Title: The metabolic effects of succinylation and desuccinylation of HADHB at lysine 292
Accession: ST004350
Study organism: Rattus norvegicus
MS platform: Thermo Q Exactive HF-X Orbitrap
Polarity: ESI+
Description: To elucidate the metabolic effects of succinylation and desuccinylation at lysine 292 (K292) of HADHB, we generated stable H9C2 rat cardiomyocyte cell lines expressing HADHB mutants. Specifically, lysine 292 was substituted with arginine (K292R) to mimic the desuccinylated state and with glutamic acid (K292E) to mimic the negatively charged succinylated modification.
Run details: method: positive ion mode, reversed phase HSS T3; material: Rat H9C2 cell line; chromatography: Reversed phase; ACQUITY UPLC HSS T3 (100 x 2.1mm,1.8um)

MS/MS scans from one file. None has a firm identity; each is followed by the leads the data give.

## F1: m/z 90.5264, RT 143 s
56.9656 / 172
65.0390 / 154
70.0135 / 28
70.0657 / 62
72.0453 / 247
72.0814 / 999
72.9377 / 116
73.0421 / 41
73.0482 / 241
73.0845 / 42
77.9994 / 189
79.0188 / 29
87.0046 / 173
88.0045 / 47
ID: No formula scored well. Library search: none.

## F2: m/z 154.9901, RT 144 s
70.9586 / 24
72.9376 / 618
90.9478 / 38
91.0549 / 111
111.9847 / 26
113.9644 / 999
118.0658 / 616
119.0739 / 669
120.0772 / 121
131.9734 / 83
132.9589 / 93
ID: Likely inorganic or metal-containing ion. A better scan would help confirm this. (p = 0.78)

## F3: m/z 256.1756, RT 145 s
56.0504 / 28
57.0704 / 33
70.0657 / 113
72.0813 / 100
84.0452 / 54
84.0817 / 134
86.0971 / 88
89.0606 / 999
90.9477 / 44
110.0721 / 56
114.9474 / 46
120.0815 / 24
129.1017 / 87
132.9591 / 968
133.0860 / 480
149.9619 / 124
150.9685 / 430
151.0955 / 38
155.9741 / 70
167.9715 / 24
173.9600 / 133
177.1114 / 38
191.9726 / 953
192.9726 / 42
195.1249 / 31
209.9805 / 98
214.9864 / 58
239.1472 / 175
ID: Composition C10H26NO6+; not identified further. This ion alone may not settle the call. Much of the strong signal is not assigned to this ion.

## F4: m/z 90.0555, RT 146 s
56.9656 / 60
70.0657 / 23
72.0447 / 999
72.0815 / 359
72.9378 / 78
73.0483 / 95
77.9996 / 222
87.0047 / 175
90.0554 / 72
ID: Likely formula C3H7NO2 ([M+H]+, ion C3H8NO2+). (p = 0.87).
Peak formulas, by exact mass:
- 90.0554 C3H8NO2+ precursor
- 72.0447 C3H6NO+ (H2O lost)
Ranked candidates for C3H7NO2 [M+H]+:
- Alanine, CC(N)C(=O)O 23%
- 1-amino-1-hydroxypropan-2-one, CC(=O)C(N)O 4%
- something else 73%

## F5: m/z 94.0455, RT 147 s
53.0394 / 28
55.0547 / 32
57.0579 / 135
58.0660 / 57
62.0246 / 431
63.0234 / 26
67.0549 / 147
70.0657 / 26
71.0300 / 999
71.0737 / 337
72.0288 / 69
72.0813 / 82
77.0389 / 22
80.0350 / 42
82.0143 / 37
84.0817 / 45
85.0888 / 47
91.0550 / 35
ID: No formula scored well. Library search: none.

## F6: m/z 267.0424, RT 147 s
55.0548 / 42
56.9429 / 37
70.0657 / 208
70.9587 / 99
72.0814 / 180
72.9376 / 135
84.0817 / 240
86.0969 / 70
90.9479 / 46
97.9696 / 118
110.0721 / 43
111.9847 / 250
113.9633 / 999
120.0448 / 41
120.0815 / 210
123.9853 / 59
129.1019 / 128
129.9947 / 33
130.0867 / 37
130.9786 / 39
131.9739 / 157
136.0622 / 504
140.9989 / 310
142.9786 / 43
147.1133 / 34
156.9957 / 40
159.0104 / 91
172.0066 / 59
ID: Probably not a sample metabolite as such: iron adduct ion, FeC10H15N2O3+. (p = 0.79)

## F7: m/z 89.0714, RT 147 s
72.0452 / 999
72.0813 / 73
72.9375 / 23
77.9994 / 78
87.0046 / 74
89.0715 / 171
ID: Likely formula C3H8N2O ([M+H]+, ion C3H9N2O+). (p = 0.79).
Peak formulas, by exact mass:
- 89.0715 C3H9N2O+ precursor
- 72.0452 C3H6NO+ (NH3 lost)
Ranked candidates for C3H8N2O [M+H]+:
- 1,1-Dimethylurea, CN(C)C(N)=O 7%
- beta-alaninamide, NCCC(N)=O 7%
- something else 86%

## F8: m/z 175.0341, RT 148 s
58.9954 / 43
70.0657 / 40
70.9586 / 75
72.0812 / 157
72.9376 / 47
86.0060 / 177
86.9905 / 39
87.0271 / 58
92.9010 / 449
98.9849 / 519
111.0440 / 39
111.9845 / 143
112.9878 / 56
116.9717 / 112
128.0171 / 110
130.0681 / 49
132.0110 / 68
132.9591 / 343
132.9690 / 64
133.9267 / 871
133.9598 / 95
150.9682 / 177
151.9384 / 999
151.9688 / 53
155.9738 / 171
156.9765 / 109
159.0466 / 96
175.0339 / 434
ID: Likely inorganic or metal-containing ion. (p = 0.80)

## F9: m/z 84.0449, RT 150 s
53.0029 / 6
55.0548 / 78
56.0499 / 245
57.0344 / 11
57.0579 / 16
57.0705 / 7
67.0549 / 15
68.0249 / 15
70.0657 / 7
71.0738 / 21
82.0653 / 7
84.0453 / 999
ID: Mass differences fit CO to 56.0499. Fragments with one fitting formula: 68.0249 C2H2N3+, 56.0499 C3H6N+. No formula scored well. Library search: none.

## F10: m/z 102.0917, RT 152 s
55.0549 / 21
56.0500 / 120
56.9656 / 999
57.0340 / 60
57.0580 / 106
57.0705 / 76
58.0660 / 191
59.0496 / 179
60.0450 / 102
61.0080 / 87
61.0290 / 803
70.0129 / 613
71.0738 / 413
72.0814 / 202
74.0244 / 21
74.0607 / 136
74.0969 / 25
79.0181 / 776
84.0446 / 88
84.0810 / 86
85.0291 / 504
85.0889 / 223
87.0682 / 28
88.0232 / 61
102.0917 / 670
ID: Best ion formula, uncertain: C5H12NO+. This ion alone may not settle the call. Much of the strong signal is not assigned to this ion.

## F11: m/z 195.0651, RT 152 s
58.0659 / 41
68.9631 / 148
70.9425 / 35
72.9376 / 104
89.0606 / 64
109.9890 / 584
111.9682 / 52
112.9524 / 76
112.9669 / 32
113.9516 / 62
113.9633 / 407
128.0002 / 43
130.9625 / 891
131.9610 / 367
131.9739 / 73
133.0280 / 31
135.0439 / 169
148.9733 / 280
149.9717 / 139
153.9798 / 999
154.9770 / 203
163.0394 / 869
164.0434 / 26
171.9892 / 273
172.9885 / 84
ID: Composition C10H11O4+; not identified further. Much of the strong signal is not assigned to this ion.

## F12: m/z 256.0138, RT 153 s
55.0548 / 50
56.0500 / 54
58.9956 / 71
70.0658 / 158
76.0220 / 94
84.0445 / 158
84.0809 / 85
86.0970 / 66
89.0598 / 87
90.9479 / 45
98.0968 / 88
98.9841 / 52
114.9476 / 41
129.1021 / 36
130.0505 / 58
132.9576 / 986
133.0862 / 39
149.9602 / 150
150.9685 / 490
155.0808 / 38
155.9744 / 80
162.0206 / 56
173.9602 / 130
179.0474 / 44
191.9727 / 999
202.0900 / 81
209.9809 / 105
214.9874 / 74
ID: Probably not a sample metabolite as such: iron adduct ion, FeC8H12N2O4+. (p = 0.84)

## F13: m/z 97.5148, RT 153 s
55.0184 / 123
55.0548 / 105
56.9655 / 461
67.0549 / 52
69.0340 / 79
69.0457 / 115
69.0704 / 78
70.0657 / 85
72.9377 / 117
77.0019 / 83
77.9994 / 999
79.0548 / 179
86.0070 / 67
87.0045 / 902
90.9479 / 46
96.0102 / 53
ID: No formula scored well. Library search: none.

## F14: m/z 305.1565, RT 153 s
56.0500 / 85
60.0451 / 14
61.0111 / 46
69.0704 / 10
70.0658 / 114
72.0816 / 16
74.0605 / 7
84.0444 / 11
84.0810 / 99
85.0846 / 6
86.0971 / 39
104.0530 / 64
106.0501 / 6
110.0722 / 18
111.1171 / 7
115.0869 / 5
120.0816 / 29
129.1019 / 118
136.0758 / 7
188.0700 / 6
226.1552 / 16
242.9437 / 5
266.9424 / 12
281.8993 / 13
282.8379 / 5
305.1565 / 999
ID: Fragments with one fitting formula: 111.1171 C8H15+, 86.0971 C5H12N+, 84.0810 C5H10N+, 84.0444 C4H6NO+, 74.0605 C3H8NO+, 70.0658 C4H8N+, 69.0704 C5H9+, 56.0500 C3H6N+. Commonly read as 86.0971 (leucine or isoleucine immonium), 84.0810 (lysine or pipecolate immonium), 70.0658 (proline immonium), though other structures fit. No formula scored well. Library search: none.

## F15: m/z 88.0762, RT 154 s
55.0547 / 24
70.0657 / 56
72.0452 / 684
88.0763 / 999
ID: Likely formula C4H9NO ([M+H]+, ion C4H10NO+). (p = 0.76).
Peak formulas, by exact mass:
- 88.0763 C4H10NO+ precursor
- 72.0452 C3H6NO+ (CH4 lost)
- 70.0657 C4H8N+ (H2O lost)
Ranked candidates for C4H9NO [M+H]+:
- Dimethylacetamide, CC(=O)N(C)C 34%
- Butyramide, CCCC(N)=O 14%
- Isobutyramide, CC(C)C(N)=O 11%
- 3-aminobut-3-en-1-ol, C=C(N)CCO 4%
- 3-iminobutan-1-ol, CC(=N)CCO 4%
- something else 33%

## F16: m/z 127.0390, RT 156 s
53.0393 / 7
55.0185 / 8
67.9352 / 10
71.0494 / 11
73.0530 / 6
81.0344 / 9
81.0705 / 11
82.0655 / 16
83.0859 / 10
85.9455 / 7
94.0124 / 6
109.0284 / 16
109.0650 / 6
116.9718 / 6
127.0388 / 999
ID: Composition C6H7O3+; not identified further.

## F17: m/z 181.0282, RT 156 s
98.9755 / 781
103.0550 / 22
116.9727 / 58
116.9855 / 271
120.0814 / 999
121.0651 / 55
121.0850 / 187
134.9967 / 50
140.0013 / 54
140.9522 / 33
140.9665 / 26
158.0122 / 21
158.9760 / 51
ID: Probably not a sample metabolite as such: calcium adduct ion, CaC6H9N2O2+. (p = 0.53)

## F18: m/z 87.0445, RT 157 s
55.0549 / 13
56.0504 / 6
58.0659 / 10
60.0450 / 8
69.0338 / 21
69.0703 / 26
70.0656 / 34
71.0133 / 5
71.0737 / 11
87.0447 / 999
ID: Mass differences fit H2O to 69.0338. Fragments with one fitting formula: 71.0133 C3H3O2+, 69.0338 C4H5O+. No formula scored well. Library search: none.

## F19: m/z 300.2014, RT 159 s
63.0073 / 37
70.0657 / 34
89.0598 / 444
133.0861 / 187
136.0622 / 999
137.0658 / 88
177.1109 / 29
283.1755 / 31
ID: Composition C12H30NO7+; not identified further. Much of the strong signal is not assigned to this ion.
